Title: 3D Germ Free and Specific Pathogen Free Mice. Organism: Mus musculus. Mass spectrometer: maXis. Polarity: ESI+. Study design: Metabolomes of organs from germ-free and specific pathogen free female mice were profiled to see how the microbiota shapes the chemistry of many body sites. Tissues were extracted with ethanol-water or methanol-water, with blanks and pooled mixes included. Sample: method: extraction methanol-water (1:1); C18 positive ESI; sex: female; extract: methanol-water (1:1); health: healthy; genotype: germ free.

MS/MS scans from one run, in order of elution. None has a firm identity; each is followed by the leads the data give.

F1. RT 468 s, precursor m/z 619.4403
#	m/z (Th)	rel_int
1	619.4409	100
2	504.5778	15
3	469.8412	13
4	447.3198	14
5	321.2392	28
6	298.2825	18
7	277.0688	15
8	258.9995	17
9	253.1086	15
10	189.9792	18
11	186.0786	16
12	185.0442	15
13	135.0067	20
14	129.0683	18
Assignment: Ion formula probably C31H64NaO10+. This ion alone may not settle the call.

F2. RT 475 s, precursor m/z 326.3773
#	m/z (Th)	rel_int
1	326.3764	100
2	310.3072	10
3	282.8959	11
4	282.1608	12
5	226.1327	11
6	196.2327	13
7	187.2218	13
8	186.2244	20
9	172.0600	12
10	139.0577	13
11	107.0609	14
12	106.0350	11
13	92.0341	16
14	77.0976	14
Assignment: The ion is C22H48N+. This scan alone may not settle the call. Some main peaks are unassigned, so the spectrum may be mixed.

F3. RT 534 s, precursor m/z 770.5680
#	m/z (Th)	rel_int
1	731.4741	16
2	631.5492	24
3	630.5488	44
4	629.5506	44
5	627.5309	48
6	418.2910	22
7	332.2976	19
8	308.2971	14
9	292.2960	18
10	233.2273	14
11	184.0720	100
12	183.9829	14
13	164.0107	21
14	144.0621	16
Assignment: Ion formula probably C43H81NO8P+.
Annotated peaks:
- m/z 629.5506 C41H73O4+ (C2H8NO4P lost)
- m/z 627.5309 C41H71O4+ (C2H10NO4P lost)
- m/z 233.2273 C17H29+
- m/z 184.0720 C9H12O4+•
- m/z 164.0107 C4H7NO4P+

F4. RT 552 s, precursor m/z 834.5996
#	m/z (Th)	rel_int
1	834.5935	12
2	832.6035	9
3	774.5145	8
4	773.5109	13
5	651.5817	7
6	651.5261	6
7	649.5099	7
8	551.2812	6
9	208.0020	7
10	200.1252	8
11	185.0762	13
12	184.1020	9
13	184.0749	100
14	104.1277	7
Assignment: Likely the lipid PC 40:6 (C48H84NO8P, [M+H]+).
Annotated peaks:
- m/z 834.5935 C48H85NO8P+ (precursor)
- m/z 651.5817 C41H80O3P+ (C7H5NO5 lost)
- m/z 184.0749 C12H10NO+

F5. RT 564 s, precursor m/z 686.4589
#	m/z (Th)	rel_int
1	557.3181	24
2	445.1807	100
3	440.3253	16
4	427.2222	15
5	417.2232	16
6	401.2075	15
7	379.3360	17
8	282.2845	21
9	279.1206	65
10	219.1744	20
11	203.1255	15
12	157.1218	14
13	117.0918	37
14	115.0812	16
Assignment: The ion is C40H64NO8+. This scan alone may not settle the call.

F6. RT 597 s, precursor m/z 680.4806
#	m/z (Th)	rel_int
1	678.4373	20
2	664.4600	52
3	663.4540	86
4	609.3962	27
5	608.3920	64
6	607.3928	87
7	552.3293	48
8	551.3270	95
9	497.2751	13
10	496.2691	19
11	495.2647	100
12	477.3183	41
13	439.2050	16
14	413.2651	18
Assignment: Ion formula probably C42H67NO4P+. Class: Organic phosphoric acids and derivatives.
Annotated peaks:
- m/z 664.4600 C42H65O4P+•
- m/z 663.4540 C42H64O4P+ (NH3 lost)
- m/z 607.3928 C38H56O4P+ (C4H11N lost)
- m/z 551.3270 C34H48O4P+ (C8H19N lost)
- m/z 495.2647 C30H40O4P+ (C12H27N lost)
- m/z 439.2050 C26H32O4P+

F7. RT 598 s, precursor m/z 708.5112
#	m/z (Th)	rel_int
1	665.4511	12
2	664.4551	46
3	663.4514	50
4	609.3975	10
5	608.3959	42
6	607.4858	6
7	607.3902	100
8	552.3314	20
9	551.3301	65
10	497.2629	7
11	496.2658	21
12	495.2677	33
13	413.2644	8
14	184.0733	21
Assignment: Ion formula probably C49H67NNaO+. This scan alone may not settle the call.
Annotated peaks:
- m/z 663.4514 C47H60NaO+ (C2H7N lost)
- m/z 607.3902 C43H52NaO+ (C6H15N lost)
- m/z 551.3301 C39H44NaO+ (C10H23N lost)
- m/z 495.2677 C35H36NaO+
- m/z 184.0733 C10H11NNaO+

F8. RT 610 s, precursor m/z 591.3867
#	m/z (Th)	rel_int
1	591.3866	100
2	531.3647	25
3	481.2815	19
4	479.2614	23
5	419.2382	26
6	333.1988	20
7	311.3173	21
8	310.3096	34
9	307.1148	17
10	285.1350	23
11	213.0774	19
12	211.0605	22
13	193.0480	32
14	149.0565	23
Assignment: Ion formula probably C34H55O8+. This scan alone may not settle the call.

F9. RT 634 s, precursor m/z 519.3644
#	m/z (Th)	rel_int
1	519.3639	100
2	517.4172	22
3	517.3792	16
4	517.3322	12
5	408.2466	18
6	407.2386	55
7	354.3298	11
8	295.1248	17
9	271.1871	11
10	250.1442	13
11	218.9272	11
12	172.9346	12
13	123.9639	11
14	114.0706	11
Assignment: Unknown.

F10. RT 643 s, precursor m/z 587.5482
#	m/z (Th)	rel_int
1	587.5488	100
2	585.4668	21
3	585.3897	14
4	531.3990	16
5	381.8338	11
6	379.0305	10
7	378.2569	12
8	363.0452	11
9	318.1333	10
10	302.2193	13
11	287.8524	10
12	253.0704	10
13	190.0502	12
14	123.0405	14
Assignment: Ion formula probably C36H72N2NaO2+. This ion alone may not settle the call.

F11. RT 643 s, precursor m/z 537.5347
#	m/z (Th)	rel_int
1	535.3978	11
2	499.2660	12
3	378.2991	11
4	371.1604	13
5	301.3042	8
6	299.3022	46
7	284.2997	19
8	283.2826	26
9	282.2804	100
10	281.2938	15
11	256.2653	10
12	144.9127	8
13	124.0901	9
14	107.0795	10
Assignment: Ion formula probably C34H69N2O2+. Some main peaks are unassigned, so the spectrum may be mixed.

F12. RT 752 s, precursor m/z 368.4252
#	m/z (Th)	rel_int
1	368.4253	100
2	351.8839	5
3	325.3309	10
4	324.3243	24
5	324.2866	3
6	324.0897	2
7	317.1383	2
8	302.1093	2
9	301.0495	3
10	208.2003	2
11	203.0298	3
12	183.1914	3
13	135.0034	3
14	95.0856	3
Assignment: Ion formula probably C25H54N+. This scan alone may not settle the call.

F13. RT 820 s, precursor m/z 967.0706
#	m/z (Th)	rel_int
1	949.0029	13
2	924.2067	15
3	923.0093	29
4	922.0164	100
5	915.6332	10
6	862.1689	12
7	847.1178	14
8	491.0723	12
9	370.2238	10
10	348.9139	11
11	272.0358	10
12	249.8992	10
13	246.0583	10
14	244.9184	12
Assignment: Losses from the precursor: C2H7N to 922.0164.
